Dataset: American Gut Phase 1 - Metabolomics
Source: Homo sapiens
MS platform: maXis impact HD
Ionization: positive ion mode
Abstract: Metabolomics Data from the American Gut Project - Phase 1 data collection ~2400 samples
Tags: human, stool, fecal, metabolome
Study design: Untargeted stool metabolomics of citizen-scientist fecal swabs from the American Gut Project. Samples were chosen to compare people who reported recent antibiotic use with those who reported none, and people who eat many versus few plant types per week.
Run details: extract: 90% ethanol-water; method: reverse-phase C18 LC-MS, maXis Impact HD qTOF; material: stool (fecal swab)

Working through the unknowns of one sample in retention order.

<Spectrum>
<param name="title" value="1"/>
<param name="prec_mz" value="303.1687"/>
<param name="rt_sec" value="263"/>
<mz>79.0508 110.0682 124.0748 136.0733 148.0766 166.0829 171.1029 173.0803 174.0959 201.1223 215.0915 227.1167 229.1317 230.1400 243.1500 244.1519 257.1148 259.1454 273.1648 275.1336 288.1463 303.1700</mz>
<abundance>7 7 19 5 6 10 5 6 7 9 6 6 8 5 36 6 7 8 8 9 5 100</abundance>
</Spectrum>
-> Best ion formula, uncertain: C17H23N2O3+. This scan alone may not settle the call.

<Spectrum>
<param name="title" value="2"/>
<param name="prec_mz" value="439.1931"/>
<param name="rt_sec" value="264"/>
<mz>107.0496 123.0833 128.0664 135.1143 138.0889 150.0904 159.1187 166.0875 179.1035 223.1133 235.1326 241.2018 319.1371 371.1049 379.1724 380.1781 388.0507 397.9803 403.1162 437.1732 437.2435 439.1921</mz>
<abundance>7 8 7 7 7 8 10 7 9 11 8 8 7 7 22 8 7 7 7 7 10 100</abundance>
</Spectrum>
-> Best ion formula, uncertain: C20H32NaO9+. This scan alone may not settle the call.

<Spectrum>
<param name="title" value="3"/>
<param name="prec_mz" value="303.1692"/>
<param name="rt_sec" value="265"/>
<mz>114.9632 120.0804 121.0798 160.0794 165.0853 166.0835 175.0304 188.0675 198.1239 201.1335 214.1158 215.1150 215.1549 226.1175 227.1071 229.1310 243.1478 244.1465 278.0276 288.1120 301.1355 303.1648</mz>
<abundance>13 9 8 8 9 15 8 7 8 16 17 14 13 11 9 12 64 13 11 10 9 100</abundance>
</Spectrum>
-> Formula candidates: C17H23N2O3+ (34% of fragment height). Losses from the precursor: C2H4O2 to 243.1478. Small ions: 120.0804 C8H10N+.

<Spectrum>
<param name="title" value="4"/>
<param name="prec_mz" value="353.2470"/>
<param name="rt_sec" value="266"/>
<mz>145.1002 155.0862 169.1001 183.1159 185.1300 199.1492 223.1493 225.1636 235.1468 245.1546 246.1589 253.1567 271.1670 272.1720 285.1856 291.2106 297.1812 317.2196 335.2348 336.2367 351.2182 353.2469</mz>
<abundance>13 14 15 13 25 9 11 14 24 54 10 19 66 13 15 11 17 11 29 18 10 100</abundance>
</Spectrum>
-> The ion is C24H33O2+.
Peak formulas, by exact mass: 145.1002 C11H13+; 155.0862 C12H11+ (C12H22O2 lost); 169.1001 C13H13+ (C11H20O2 lost); 183.1159 C14H15+ (C10H18O2 lost); 225.1636 C17H21+ (C7H12O2 lost); 235.1468 C18H19+ (C6H14O2 lost); 245.1546 C16H21O2+ (C8H12 lost); 253.1567 C18H21O+ (C6H12O lost); 285.1856 C19H25O2+ (C5H8 lost); 291.2106 C22H27+ (C2H6O2 lost); 335.2348 C24H31O+ (H2O lost); 353.2469 C24H33O2+ precursor

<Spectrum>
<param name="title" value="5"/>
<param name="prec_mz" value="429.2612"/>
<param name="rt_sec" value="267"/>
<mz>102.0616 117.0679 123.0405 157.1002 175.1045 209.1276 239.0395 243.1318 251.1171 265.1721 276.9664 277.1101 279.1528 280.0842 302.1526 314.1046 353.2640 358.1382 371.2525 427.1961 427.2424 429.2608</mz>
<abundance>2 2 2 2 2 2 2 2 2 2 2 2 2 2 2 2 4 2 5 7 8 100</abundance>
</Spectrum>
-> Best ion formula, uncertain: C24H38NaO5+.

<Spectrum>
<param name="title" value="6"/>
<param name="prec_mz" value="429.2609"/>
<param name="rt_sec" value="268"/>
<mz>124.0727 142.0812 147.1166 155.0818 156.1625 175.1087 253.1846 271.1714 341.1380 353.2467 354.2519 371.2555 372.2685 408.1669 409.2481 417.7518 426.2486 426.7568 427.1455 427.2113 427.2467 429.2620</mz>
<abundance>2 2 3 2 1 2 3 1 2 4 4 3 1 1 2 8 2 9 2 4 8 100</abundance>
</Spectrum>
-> Best ion formula, uncertain: C24H38NaO5+.

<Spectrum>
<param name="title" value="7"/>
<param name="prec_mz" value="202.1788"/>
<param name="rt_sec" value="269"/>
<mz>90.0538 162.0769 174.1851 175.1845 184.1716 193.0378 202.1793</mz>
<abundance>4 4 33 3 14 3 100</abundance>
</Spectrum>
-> Likely formula C11H23NO2 ([M+H]+, ion C11H24NO2+). This scan alone may not settle the call.
Peak formulas, by exact mass: 90.0538 C3H8NO2+ (C8H16 lost); 174.1851 C10H24NO+ (CO lost); 202.1793 C11H24NO2+ precursor

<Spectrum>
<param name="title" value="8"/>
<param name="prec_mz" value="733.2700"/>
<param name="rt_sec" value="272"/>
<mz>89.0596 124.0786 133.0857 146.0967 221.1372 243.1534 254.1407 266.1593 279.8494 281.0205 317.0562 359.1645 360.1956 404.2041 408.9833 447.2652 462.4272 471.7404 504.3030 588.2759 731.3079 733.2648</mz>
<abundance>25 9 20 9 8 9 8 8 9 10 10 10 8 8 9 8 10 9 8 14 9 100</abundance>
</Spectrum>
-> Small ions: 146.0967 C10H12N+, 89.0596 C4H9O2+. Possible markers: 89.0596 (polyethylene glycol unit).

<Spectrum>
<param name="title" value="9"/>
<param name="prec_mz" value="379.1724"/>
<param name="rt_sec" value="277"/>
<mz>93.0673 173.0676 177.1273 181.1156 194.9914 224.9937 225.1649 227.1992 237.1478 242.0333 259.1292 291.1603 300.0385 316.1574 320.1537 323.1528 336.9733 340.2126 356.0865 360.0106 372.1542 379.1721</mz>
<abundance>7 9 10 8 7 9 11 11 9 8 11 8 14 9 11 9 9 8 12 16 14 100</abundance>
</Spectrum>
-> The ion is C18H28NaO7+. This scan alone may not settle the call.

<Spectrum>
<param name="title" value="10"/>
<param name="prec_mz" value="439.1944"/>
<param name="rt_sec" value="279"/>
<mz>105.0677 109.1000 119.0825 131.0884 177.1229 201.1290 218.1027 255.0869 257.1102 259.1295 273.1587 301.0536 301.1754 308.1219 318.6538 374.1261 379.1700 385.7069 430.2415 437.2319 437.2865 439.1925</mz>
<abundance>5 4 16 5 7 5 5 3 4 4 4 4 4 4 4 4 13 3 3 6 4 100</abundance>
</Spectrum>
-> Best ion formula, uncertain: C20H32NaO9+.

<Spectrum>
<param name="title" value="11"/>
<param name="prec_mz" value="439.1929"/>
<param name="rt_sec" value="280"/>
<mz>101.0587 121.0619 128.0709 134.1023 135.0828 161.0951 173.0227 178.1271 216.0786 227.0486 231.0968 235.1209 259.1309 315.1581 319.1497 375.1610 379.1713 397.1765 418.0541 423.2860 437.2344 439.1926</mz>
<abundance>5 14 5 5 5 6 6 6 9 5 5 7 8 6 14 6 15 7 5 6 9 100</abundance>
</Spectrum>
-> Best ion formula, uncertain: C20H32NaO9+. This scan alone may not settle the call.

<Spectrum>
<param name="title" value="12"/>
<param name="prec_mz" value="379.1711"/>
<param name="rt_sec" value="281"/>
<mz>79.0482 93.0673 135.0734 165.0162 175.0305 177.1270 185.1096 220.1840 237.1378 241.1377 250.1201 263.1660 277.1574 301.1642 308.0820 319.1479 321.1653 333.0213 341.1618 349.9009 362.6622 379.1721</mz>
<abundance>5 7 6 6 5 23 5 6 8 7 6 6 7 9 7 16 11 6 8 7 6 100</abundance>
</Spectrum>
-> The ion is C18H28NaO7+. This scan alone may not settle the call.

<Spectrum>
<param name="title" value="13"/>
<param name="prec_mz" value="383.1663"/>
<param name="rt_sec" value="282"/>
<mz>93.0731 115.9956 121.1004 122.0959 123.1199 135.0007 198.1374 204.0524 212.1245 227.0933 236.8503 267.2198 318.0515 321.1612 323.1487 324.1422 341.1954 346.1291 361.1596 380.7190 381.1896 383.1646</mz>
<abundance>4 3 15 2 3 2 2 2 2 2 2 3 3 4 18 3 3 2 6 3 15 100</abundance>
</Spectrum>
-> Best ion formula, uncertain: C17H28NaO8+. This scan alone may not settle the call.

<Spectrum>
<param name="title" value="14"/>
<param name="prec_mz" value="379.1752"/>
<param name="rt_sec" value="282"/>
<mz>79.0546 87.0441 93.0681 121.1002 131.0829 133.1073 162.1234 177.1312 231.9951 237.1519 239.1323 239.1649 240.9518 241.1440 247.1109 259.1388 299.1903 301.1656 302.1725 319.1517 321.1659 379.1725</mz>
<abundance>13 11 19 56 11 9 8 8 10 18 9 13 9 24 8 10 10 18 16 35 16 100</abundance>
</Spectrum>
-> The ion is C20H27O7+.

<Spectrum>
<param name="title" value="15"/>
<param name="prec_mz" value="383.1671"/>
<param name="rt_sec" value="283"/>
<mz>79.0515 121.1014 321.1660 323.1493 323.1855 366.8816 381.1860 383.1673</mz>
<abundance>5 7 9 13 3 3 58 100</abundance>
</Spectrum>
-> Likely formula C17H28O8 ([M+Na]+, ion C17H28NaO8+).

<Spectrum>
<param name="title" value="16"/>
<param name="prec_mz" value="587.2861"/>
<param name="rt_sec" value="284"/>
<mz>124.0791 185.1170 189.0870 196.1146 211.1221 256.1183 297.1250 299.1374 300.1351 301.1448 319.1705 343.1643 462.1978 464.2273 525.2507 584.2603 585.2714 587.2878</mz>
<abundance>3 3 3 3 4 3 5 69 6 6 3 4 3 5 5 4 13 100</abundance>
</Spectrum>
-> Best ion formula, uncertain: C33H39N4O6+.
Peak formulas, by exact mass: 185.1170 C10H17O3+; 189.0870 C7H13N2O4+; 211.1221 C14H15N2+; 256.1183 C12H18NO5+; 299.1374 C17H19N2O3+; 319.1705 C22H23O2+; 343.1643 C19H23N2O4+; 525.2507 C31H33N4O4+ (C2H6O2 lost); 587.2878 C33H39N4O6+ precursor
Candidates for C33H38N4O6 [M+H]+, with the chance of each: CC=C1C(=Cc2[nH]c(C=c3[nH]c(=CC4=NC(=O)C(CC)=C4C)c(C)c3CCC(=O)O)c(CCC(=O)O)c2C)N=C(O)C1C, p=9%; C=CC1=C(C)C(=Cc2[nH]c(Cc3[nH]c(C=C4NC(=O)C(C)C4=CC)c(C)c3CCC(=O)O)c(CCC(=O)O)c2C)NC1=O, p=4%; C=CC1=C(C)C(=Cc2[nH]c(Cc3[nH]c(CC4NC(=O)C(C)=C4C=C)c(C)c3CCC(=O)O)c(CCC(=O)O)c2C)NC1=O, p=4%; something else, p=83%

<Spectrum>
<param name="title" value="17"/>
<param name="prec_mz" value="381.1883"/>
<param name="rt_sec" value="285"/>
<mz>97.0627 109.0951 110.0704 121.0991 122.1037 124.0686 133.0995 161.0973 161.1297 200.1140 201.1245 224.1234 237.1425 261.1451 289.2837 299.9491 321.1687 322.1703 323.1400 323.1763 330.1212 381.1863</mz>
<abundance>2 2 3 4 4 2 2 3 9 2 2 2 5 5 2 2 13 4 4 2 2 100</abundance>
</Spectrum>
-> Best ion formula, uncertain: C18H30NaO7+.

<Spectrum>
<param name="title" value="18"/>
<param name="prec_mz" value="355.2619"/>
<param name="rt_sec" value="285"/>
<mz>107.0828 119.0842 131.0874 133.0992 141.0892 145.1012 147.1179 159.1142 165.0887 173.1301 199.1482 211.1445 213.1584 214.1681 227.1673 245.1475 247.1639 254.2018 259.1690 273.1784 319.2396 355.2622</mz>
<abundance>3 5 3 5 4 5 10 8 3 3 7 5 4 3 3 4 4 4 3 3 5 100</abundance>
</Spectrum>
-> Best ion formula, uncertain: C24H35O2+.

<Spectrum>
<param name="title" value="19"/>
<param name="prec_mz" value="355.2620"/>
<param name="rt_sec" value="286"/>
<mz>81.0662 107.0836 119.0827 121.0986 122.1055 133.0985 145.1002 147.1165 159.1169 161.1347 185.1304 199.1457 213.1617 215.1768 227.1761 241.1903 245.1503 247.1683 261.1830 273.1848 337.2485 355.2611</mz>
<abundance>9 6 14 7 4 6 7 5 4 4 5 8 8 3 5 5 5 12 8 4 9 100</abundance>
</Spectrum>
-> Best ion formula, uncertain: C24H35O2+.

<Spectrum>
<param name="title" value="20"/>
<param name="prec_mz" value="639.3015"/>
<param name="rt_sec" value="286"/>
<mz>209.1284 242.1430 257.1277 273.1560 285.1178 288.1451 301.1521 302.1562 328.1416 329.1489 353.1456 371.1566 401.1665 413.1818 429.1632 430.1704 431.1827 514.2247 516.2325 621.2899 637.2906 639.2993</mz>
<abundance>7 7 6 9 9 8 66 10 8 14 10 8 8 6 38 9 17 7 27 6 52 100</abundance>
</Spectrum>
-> Unknown.

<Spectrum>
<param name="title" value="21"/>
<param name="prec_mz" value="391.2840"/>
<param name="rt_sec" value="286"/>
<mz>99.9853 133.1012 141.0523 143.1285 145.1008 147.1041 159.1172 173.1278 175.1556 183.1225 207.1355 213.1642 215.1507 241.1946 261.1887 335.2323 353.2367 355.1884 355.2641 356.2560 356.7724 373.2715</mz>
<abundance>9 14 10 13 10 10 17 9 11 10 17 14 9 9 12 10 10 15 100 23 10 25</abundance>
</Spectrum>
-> Likely formula C24H38O4 ([M+H]+, ion C24H39O4+).
Peak formulas, by exact mass: 133.1012 C10H13+; 145.1008 C11H13+; 159.1172 C12H15+; 213.1642 C16H21+ (C8H18O4 lost); 241.1946 C18H25+ (C6H14O4 lost); 355.2641 C24H35O2+ (2 H2O lost); 373.2715 C24H37O3+ (H2O lost)

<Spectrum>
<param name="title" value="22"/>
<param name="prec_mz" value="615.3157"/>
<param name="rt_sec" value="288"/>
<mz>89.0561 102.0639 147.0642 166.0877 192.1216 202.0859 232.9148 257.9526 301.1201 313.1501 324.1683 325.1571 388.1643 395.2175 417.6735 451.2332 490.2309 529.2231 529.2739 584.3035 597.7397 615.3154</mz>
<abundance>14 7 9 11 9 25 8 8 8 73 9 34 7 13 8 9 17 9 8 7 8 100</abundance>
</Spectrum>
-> Likely formula C33H44N4O6 ([M+Na]+, ion C33H44N4NaO6+).
Peak formulas, by exact mass: 202.0859 C12H12NO2+; 615.3154 C33H44N4NaO6+ precursor
Candidates for C33H44N4O6 [M+Na]+, with the chance of each: Urobilinogen, CCC1=C(C)C(Cc2[nH]c(Cc3[nH]c(CC4NC(=O)C(C)=C4CC)c(C)c3CCC(=O)O)c(CCC(=O)O)c2C)NC1=O, p=47%; something else, p=53%
